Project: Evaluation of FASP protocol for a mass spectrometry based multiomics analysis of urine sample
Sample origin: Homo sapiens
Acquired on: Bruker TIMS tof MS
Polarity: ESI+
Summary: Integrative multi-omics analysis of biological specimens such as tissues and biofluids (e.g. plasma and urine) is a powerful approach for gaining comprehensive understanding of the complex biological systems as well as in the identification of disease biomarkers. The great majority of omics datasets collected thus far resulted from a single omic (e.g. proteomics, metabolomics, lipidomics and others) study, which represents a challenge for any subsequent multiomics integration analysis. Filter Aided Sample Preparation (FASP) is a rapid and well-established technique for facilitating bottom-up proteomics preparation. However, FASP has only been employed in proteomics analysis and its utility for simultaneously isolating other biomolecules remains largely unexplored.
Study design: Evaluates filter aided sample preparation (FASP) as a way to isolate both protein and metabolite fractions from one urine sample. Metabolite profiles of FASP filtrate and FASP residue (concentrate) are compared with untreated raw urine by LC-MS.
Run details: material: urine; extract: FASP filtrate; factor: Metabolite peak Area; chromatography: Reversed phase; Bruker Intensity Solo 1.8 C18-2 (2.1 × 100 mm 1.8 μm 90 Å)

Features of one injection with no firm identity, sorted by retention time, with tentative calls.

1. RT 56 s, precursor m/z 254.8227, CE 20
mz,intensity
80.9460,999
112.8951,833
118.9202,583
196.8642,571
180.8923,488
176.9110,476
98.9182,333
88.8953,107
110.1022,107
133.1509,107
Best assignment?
Likely inorganic or metal-containing ion. Estimated probability 0.65.

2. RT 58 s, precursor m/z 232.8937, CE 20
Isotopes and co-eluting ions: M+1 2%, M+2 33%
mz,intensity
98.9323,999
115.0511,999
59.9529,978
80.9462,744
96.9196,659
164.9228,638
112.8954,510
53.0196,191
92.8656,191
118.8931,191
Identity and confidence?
Likely inorganic or metal-containing ion. Estimated probability 0.65.

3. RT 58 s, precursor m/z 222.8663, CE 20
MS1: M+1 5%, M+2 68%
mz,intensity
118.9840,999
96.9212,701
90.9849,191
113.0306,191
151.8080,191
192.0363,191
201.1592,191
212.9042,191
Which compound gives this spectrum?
Likely inorganic or metal-containing ion. Estimated probability 0.65.

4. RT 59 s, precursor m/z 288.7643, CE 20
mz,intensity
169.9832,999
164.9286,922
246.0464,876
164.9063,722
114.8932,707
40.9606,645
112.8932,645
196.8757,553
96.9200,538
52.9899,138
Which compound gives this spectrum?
Likely inorganic or metal-containing ion. Estimated probability 0.65.

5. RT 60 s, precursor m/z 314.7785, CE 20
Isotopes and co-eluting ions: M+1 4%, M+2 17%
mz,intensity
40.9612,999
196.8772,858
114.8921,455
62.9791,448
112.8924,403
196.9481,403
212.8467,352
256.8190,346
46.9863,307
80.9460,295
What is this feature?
Likely inorganic or metal-containing ion. Estimated probability 0.65.

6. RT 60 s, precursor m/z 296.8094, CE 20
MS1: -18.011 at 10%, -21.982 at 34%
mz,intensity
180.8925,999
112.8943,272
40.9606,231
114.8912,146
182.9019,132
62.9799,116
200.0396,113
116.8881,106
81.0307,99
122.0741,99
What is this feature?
Likely inorganic or metal-containing ion. Estimated probability 0.65.

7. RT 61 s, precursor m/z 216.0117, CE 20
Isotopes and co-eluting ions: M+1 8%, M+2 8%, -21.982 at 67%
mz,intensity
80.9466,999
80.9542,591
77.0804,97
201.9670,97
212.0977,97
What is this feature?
Likely inorganic or metal-containing ion. Estimated probability 0.65.

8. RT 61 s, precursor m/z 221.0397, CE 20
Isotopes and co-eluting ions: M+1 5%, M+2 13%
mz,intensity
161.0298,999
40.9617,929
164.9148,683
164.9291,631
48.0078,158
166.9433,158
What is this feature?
Likely inorganic or metal-containing ion. Estimated probability 0.65.
